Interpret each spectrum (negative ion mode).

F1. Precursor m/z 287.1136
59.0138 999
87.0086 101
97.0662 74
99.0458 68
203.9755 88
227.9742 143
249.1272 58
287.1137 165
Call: Best ion formula, uncertain: C13H19O7-. Retention time: 302 s. Energy setting: 30.
Peaks:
- m/z 59.0138 C2H3O2-
- m/z 87.0086 C3H3O3-
- m/z 97.0662 C6H9O- (loss of C7H10O6)
- m/z 99.0458 C5H7O2- (loss of C8H12O5)
- m/z 287.1137 precursor

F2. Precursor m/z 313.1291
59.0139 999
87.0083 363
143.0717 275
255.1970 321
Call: Best ion formula, uncertain: C15H21O7-. This scan alone may not settle the call. The spectrum may be mixed. Retention time: 302 s. Energy setting: 30.
Peaks:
- m/z 59.0139 C2H3O2-
- m/z 87.0083 C3H3O3-
- m/z 143.0717 C7H11O3- (loss of C8H10O4)

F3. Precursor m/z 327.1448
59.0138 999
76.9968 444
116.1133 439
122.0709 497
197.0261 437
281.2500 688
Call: Best ion formula, uncertain: C16H23O7-. This scan alone may not settle the call. The spectrum may be mixed. Retention time: 302 s. Energy setting: 30.

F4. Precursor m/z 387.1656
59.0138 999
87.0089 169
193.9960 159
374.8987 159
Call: Ion formula C18H27O9-; adduct and structure open. This scan alone may not settle the call. The spectrum may be mixed. Retention time: 302 s. Energy setting: 30.
Peaks:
- m/z 59.0138 C2H3O2-
- m/z 87.0089 C3H3O3-

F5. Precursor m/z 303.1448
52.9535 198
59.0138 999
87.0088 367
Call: Best ion formula, uncertain: C14H23O7-. The spectrum may be mixed. Retention time: 302 s. Energy setting: 30.
Peaks:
- m/z 59.0138 C2H3O2-
- m/z 87.0088 C3H3O3-

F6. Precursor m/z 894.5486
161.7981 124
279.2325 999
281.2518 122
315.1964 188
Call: Likely formula C46H78NO10P ([M+CH3COO]-, ion C48H81NO12P-). Likely class: Glycerophospholipids. Retention time: 302 s. Energy setting: 30.
Chance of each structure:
- CCCCCC=CCC=CCCCCCCCC(=O)OCC(COP(=O)([O-])OCC[N+](C)(C)C)OC(=O)CCCC=CCC1C=CC(=O)C1C=CC(O)CCCCC as [M+CH3COO]-, p=0.09
- CCCCCC=CCC=CCCCCCCCC(=O)OC(COC(=O)CCCC=CCC1C=CC(=O)C1C=CC(O)CCCCC)COP(=O)([O-])OCC[N+](C)(C)C as [M+CH3COO]-, p=0.06
- CCCCCC=CCC=CCCCCCCCCCCCC(=O)OC(COC(=O)CCCC=CCC1C=CC(=O)C1C=CC(O)CCCCC)COP(=O)(O)OCCN as [M+HCOO]-, p=0.05
- none of these, p=0.80
Peaks:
- m/z 279.2325 C18H31O2-
- m/z 315.1964 C20H27O3-

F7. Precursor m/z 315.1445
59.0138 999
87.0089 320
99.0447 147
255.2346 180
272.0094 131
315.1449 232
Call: Best ion formula, uncertain: C15H23O7-. This scan alone may not settle the call. The spectrum may be mixed. Retention time: 302 s. Energy setting: 30.
Peaks:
- m/z 59.0138 C2H3O2-
- m/z 87.0089 C3H3O3-
- m/z 99.0447 C5H7O2-
- m/z 315.1449 precursor

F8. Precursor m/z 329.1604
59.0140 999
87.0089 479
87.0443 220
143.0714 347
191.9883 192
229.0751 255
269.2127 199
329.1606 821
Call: Ion formula C16H25O7-; adduct and structure open. This scan alone may not settle the call. Retention time: 302 s. Energy setting: 30.
Peaks:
- m/z 59.0140 C2H3O2-
- m/z 87.0089 C3H3O3-
- m/z 87.0443 C4H7O2-
- m/z 143.0714 C7H11O3- (loss of C9H14O4)
- m/z 329.1606 precursor

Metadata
Organism or sample type: Caenorhabditis elegans
Acquired on: Thermo Orbitrap ID-X Tribrid
Method: negative mode lipidomics, C18
Material: whole worms (day 1 adults)
Medium: NGM plates with OP50, 51 mM NaCl
Time: day 1 adult
Genotype: wild type
Run details: sample source: C.Elegans tissue
Title: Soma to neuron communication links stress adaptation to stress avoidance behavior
